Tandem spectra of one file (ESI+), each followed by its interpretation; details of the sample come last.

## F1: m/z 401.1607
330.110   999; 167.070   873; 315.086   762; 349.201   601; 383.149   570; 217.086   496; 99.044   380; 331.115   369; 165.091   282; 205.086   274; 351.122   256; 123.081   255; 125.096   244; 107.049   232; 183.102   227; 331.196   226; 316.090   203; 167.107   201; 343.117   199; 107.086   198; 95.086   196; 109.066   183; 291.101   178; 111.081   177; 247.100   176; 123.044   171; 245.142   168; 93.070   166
Best ion formula, uncertain: C22H25O7+. Confidence 0.57. RT 206 s.
Fragment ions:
  93.070 C7H9+
  95.086 C7H11+
  99.044 C5H7O2+
  107.049 C7H7O+
  107.086 C8H11+
  111.081 C7H11O+
  123.044 C7H7O2+
  123.081 C8H11O+
  125.096 C8H13O+
  165.091 C10H13O2+
  167.070 C9H11O3+
  167.107 C10H15O2+
  183.102 C10H15O3+
  205.086 C12H13O3+ loss of C10H12O4
  217.086 C13H13O3+ loss of C9H12O4
  291.101 C19H15O3+ loss of C3H10O4
  315.086 C17H15O6+ loss of C5H10O
  330.110 C18H18O6+•
  343.117 C19H19O6+ loss of C3H6O
  351.122 C21H19O5+ loss of CH6O2
  383.149 C22H23O6+ loss of H2O

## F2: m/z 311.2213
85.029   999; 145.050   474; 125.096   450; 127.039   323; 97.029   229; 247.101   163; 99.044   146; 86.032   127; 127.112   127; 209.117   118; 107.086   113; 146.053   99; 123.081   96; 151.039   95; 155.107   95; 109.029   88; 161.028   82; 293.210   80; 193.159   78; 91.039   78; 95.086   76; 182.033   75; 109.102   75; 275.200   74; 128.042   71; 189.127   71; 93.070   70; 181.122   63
Small ions: 127.112 C8H15O+, 127.039 C6H7O3+, 125.096 C8H13O+, 123.081 C8H11O+, 109.102 C8H13+, 109.029 C6H5O2+, 107.086 C8H11+, 99.044 C5H7O2+, 97.029 C5H5O2+, 95.086 C7H11+, 93.070 C7H9+, 91.039 C3H7O3+, 85.029 C4H5O2+. RT 210 s.

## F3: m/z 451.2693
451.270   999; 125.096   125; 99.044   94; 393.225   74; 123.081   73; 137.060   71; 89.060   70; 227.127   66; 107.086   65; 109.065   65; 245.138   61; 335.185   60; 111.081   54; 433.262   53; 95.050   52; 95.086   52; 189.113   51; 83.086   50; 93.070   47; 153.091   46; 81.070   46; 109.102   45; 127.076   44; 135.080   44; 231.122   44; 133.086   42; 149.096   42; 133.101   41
Small ions: 149.096 C10H13O+, 135.080 C9H11O+, 127.076 C7H11O2+, 125.096 C8H13O+, 123.081 C8H11O+, 111.081 C7H11O+, 109.102 C8H13+, 109.065 C7H9O+, 107.086 C8H11+, 99.044 C5H7O2+, 95.086 C7H11+, 95.050 C6H7O+, 93.070 C7H9+, 89.060 C4H9O2+, 83.086 C6H11+, 81.070 C6H9+. Possible markers: 89.060 (polyethylene glycol unit). RT 210 s.

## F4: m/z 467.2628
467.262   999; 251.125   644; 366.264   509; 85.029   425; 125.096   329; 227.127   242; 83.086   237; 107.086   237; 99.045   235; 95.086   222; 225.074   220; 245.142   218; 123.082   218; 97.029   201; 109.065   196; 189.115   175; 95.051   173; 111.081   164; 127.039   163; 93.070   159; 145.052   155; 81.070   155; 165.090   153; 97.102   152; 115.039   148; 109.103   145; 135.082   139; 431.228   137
C23H40NaO8+; most likely C23H40O8 as [M+Na]+. No structure assigned. This scan alone may not settle the call. Confidence 0.83. RT 211 s.
Fragment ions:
  81.070 C6H9+
  83.086 C6H11+
  85.029 C4H5O2+
  93.070 C7H9+
  95.086 C7H11+
  97.029 C5H5O2+
  97.102 C7H13+
  99.045 C5H7O2+
  107.086 C8H11+
  109.065 C7H9O+
  111.081 C7H11O+
  115.039 C5H7O3+
  125.096 C8H13O+
  127.039 C6H7O3+
  165.090 C10H13O2+
  225.074 C9H14NaO5+
  227.127 C12H19O4+
  251.125 C12H20NaO4+
  467.262 C23H40NaO8+ precursor

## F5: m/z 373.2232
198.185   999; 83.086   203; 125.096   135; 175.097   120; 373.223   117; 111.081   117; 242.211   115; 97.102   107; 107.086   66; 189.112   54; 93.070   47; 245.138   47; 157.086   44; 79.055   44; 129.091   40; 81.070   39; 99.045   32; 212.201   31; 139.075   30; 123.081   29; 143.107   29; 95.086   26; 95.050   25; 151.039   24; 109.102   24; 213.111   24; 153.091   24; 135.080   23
Best ion formula, uncertain: C19H33O7+. This scan alone may not settle the call. Much of the strong signal is not assigned to this ion. RT 214 s.

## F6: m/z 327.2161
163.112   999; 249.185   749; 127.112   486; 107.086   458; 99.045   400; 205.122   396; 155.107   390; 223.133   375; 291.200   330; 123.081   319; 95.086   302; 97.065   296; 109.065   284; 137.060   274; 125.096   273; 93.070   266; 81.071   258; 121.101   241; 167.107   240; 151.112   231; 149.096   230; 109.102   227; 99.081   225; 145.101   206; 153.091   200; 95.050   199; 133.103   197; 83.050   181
C18H31O5+; most likely C18H30O5 as [M+H]+. No structure assigned. Confidence 0.83. RT 214 s.
Fragment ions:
  81.071 C6H9+
  83.050 C5H7O+
  93.070 C7H9+
  95.050 C6H7O+
  95.086 C7H11+
  97.065 C6H9O+
  99.045 C5H7O2+
  99.081 C6H11O+
  107.086 C8H11+
  109.065 C7H9O+
  109.102 C8H13+
  121.101 C9H13+
  123.081 C8H11O+
  125.096 C8H13O+
  127.112 C8H15O+
  137.060 C8H9O2+ loss of C10H22O3
  145.101 C11H13+ loss of C7H18O5
  149.096 C10H13O+ loss of C8H18O4
  151.112 C10H15O+ loss of C8H16O4
  153.091 C9H13O2+ loss of C9H18O3
  155.107 C9H15O2+ loss of C9H16O3
  163.112 C11H15O+ loss of C7H16O4
  167.107 C10H15O2+ loss of C8H16O3
  223.133 C13H19O3+ loss of C5H12O2
  249.185 C16H25O2+ loss of C2H6O3

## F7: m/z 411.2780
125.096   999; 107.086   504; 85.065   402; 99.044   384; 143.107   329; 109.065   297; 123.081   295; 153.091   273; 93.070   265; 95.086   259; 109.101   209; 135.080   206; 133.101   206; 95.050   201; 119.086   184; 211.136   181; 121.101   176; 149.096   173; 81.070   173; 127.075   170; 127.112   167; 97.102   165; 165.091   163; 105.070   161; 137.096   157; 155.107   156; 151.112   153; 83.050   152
Small ions: 155.107 C9H15O2+, 149.096 C10H13O+, 137.096 C9H13O+, 127.112 C8H15O+, 127.075 C7H11O2+, 125.096 C8H13O+, 123.081 C8H11O+, 121.101 C9H13+, 119.086 C9H11+, 109.101 C8H13+, 109.065 C7H9O+, 107.086 C8H11+, 105.070 C8H9+, 99.044 C5H7O2+, 97.102 C7H13+, 95.086 C7H11+, 95.050 C6H7O+, 93.070 C7H9+, 85.065 C5H9O+, 83.050 C5H7O+, 81.070 C6H9+. RT 218 s.

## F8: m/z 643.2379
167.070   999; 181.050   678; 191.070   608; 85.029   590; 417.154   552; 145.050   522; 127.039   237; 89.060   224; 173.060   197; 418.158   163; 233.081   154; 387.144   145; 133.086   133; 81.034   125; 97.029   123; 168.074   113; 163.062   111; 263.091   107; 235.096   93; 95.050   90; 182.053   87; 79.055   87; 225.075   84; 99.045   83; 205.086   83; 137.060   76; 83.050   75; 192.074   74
C33H39O13+; most likely C33H38O13 as [M+H]+. No structure assigned. Likely class: Furanoid lignans. This scan alone may not settle the call. Confidence 0.81. RT 221 s.
Fragment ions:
  79.055 C6H7+
  81.034 C5H5O+
  83.050 C5H7O+
  85.029 C4H5O2+
  89.060 C4H9O2+
  95.050 C6H7O+
  97.029 C5H5O2+
  99.045 C5H7O2+
  127.039 C6H7O3+
  137.060 C8H9O2+
  145.050 C6H9O4+
  167.070 C9H11O3+
  173.060 C11H9O2+
  181.050 C9H9O4+
  191.070 C11H11O3+
  205.086 C12H13O3+
  225.075 C11H13O5+
  233.081 C13H13O4+
  235.096 C13H15O4+
  263.091 C14H15O5+
  387.144 C21H23O7+
  417.154 C22H25O8+

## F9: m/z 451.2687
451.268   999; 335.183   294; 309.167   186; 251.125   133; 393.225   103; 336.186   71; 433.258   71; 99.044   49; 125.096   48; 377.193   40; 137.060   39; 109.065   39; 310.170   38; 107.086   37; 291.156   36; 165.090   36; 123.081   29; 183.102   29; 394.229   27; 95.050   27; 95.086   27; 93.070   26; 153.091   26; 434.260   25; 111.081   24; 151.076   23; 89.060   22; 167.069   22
Neutral losses: H2O to 433.258. Small ions: 151.076 C9H11O2+, 125.096 C8H13O+, 123.081 C8H11O+, 111.081 C7H11O+, 109.065 C7H9O+, 107.086 C8H11+, 99.044 C5H7O2+, 95.086 C7H11+, 95.050 C6H7O+, 93.070 C7H9+, 89.060 C4H9O2+. RT 222 s.

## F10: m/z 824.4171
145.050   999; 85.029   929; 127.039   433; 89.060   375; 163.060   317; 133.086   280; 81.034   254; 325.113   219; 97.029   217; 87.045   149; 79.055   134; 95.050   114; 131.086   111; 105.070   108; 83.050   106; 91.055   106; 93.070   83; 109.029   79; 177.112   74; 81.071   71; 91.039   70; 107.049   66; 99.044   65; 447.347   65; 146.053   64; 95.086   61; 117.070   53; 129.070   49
Small ions: 131.086 C10H11+, 127.039 C6H7O3+, 117.070 C9H9+, 109.029 C6H5O2+, 107.049 C7H7O+, 105.070 C8H9+, 99.044 C5H7O2+, 97.029 C5H5O2+, 95.086 C7H11+, 95.050 C6H7O+, 93.070 C7H9+, 91.055 C7H7+, 91.039 C3H7O3+, 89.060 C4H9O2+, 87.045 C4H7O2+, 85.029 C4H5O2+, 83.050 C5H7O+, 81.071 C6H9+, 81.034 C5H5O+, 79.055 C6H7+. Possible markers: 89.060 (polyethylene glycol unit). RT 223 s.

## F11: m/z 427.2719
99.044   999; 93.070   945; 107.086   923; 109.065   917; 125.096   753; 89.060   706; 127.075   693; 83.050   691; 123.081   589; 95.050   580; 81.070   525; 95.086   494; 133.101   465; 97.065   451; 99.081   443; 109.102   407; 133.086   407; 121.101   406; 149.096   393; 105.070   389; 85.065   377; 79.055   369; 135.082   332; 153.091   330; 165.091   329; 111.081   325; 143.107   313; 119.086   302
Small ions: 143.107 C8H15O2+, 127.075 C7H11O2+, 125.096 C8H13O+, 123.081 C8H11O+, 121.101 C9H13+, 119.086 C9H11+, 111.081 C7H11O+, 109.102 C8H13+, 109.065 C7H9O+, 107.086 C8H11+, 105.070 C8H9+, 99.081 C6H11O+, 99.044 C5H7O2+, 97.065 C6H9O+, 95.086 C7H11+, 95.050 C6H7O+, 93.070 C7H9+, 89.060 C4H9O2+, 85.065 C5H9O+, 83.050 C5H7O+, 81.070 C6H9+, 79.055 C6H7+. Possible markers: 89.060 (polyethylene glycol unit). RT 223 s.

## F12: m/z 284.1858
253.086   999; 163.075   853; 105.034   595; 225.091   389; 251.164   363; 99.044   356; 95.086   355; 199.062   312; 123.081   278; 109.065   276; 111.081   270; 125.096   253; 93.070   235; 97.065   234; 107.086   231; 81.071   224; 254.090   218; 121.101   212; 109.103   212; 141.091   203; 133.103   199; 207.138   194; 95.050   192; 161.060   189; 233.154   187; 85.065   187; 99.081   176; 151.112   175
C15H26NO4+; most likely C15H22O4 as [M+NH4]+. No structure assigned. Confidence 0.78. RT 224 s.
Fragment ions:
  81.071 C6H9+
  85.065 C5H9O+ loss of C10H17NO3
  93.070 C7H9+ loss of C8H17NO4
  95.050 C6H7O+ loss of C9H19NO3
  95.086 C7H11+ loss of C8H15NO4
  97.065 C6H9O+ loss of C9H17NO3
  99.044 C5H7O2+ loss of C10H19NO2
  99.081 C6H11O+ loss of C9H15NO3
  105.034 C7H5O+ loss of C8H21NO3
  107.086 C8H11+ loss of C7H15NO4
  109.065 C7H9O+ loss of C8H17NO3
  111.081 C7H11O+ loss of C8H15NO3
  121.101 C9H13+ loss of C6H13NO4
  123.081 C8H11O+ loss of C7H15NO3
  125.096 C8H13O+ loss of C7H13NO3
  141.091 C8H13O2+ loss of C7H13NO2
  151.112 C10H15O+ loss of C5H11NO3
  207.138 C13H19O2+ loss of C2H7NO2

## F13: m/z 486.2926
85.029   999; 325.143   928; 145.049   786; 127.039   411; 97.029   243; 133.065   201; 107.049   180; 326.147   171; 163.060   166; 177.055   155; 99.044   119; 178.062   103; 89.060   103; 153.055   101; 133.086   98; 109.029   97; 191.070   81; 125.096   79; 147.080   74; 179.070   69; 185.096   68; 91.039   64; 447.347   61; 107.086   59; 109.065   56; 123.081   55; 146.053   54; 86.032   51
C21H44NO11+; most likely C21H40O11 as [M+NH4]+. No structure assigned. Confidence 0.79. RT 224 s.
Fragment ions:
  85.029 C4H5O2+
  89.060 C4H9O2+
  91.039 C3H7O3+
  97.029 C5H5O2+
  99.044 C5H7O2+
  107.049 C7H7O+
  107.086 C8H11+
  109.029 C6H5O2+
  109.065 C7H9O+
  123.081 C8H11O+
  125.096 C8H13O+
  127.039 C6H7O3+
  133.065 C9H9O+
  145.049 C6H9O4+
  147.080 C10H11O+
  153.055 C8H9O3+
  163.060 C6H11O5+
  177.055 C10H9O3+
  178.062 C10H10O3+•
  179.070 C10H11O3+
  185.096 C13H13O+
  191.070 C11H11O3+

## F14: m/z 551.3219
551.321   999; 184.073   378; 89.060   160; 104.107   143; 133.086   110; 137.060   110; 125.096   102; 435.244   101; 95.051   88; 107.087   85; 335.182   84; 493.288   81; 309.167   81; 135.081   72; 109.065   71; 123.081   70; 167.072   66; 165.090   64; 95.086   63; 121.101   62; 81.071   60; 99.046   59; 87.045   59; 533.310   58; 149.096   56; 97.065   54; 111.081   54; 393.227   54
Small ions: 135.081 C9H11O+, 125.096 C8H13O+, 123.081 C8H11O+, 121.101 C9H13+, 111.081 C7H11O+, 109.065 C7H9O+, 104.107 C5H14NO+, 97.065 C6H9O+, 95.086 C7H11+, 89.060 C4H9O2+, 87.045 C4H7O2+, 81.071 C6H9+. Possible markers: 104.107 (choline), 89.060 (polyethylene glycol unit). RT 225 s.

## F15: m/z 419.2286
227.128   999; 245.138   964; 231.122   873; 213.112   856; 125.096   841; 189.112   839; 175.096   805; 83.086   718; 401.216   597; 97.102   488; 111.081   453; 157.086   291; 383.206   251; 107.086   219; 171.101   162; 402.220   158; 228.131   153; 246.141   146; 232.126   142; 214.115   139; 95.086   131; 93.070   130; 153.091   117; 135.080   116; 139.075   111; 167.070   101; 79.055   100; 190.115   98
Best ion formula, uncertain: C20H35O9+. RT 226 s.
Fragment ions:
  79.055 C6H7+
  83.086 C6H11+
  93.070 C7H9+
  95.086 C7H11+
  97.102 C7H13+
  107.086 C8H11+
  111.081 C7H11O+
  125.096 C8H13O+
  135.080 C9H11O+
  139.075 C8H11O2+
  153.091 C9H13O2+
  157.086 C8H13O3+
  167.070 C9H11O3+
  171.101 C9H15O3+
  175.096 C8H15O4+
  189.112 C9H17O4+
  213.112 C11H17O4+
  227.128 C12H19O4+ loss of C8H16O5
  231.122 C11H19O5+ loss of C9H16O4
  245.138 C12H21O5+ loss of C8H14O4
  383.206 C20H31O7+ loss of 2 H2O
  401.216 C20H33O8+ loss of H2O

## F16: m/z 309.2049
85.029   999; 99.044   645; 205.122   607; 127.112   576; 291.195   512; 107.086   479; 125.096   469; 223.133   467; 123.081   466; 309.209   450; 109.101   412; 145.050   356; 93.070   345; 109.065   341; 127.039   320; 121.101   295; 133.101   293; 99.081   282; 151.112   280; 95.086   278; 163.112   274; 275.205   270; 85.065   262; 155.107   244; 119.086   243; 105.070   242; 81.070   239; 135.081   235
Neutral losses: H2O to 291.195. Formula candidates: C18H29O4+ 0.88. If C18H29O4+: peaks explained: 291.195 C18H27O3+, 223.133 C13H19O3+, 205.122 C13H17O2+, 163.112 C11H15O+, 155.107 C9H15O2+, 151.112 C10H15O+, 145.050 C6H9O4+, 135.081 C9H11O+, 127.112 C8H15O+, 127.039 C6H7O3+, 125.096 C8H13O+, 123.081 C8H11O+, 121.101 C9H13+, 119.086 C9H11+, 109.101 C8H13+, 109.065 C7H9O+, 107.086 C8H11+, 105.070 C8H9+, 99.081 C6H11O+, 99.044 C5H7O2+, 95.086 C7H11+, 93.070 C7H9+, 85.065 C5H9O+, 85.029 C4H5O2+, 81.070 C6H9+. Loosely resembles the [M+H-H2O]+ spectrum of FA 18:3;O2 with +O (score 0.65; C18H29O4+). RT 227 s.

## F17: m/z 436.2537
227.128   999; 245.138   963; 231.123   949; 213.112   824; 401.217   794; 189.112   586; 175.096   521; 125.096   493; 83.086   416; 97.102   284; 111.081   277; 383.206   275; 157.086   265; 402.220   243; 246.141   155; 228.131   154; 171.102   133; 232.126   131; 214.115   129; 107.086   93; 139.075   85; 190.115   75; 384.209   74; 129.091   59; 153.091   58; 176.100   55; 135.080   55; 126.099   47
Best ion formula, uncertain: C20H38NO9+. RT 227 s.
Fragment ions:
  83.086 C6H11+
  97.102 C7H13+
  107.086 C8H11+
  111.081 C7H11O+
  125.096 C8H13O+
  129.091 C7H13O2+
  135.080 C9H11O+
  139.075 C8H11O2+
  153.091 C9H13O2+
  157.086 C8H13O3+
  171.102 C9H15O3+
  175.096 C8H15O4+
  189.112 C9H17O4+
  213.112 C11H17O4+
  227.128 C12H19O4+
  231.123 C11H19O5+
  245.138 C12H21O5+ loss of C8H17NO4
  383.206 C20H31O7+ loss of 2 H2O + NH3
  401.217 C20H33O8+ loss of H2O + NH3

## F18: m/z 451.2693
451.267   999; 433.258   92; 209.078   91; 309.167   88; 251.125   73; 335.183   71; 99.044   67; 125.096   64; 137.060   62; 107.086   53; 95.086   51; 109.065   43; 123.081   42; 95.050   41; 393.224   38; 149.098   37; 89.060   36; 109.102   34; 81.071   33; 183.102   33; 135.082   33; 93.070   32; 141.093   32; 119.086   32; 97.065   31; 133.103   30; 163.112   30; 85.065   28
Small ions: 125.096 C8H13O+, 123.081 C8H11O+, 119.086 C9H11+, 109.102 C8H13+, 109.065 C7H9O+, 107.086 C8H11+, 99.044 C5H7O2+, 97.065 C6H9O+, 95.086 C7H11+, 95.050 C6H7O+, 93.070 C7H9+, 89.060 C4H9O2+, 85.065 C5H9O+, 81.071 C6H9+. Possible markers: 89.060 (polyethylene glycol unit). RT 227 s.

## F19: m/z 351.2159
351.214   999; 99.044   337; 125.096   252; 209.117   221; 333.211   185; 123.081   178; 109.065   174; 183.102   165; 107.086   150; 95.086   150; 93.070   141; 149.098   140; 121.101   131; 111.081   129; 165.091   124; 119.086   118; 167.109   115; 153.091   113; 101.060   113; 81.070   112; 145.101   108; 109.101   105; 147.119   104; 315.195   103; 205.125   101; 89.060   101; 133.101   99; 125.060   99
Neutral losses: 2 H2O to 315.195. Formula candidates: C20H31O5+ 0.66. If C20H31O5+: peaks explained: 315.195 C20H27O3+, 209.117 C12H17O3+, 183.102 C10H15O3+, 165.091 C10H13O2+, 153.091 C9H13O2+, 145.101 C11H13+, 125.096 C8H13O+, 125.060 C7H9O2+, 123.081 C8H11O+, 121.101 C9H13+, 119.086 C9H11+, 111.081 C7H11O+, 109.101 C8H13+, 109.065 C7H9O+, 107.086 C8H11+, 101.060 C5H9O2+, 99.044 C5H7O2+, 95.086 C7H11+, 93.070 C7H9+, 81.070 C6H9+. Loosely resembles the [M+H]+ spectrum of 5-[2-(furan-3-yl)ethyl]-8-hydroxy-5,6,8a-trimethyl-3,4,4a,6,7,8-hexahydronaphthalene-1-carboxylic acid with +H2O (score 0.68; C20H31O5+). RT 228 s.

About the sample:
Listed for the study as a whole: Homo sapiens, environmental samples
Mass spectrometer: Orbitrap (Q-Exactive)
Preparation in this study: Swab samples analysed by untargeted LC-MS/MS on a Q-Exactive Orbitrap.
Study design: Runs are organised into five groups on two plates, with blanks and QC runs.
Sample: material: swab
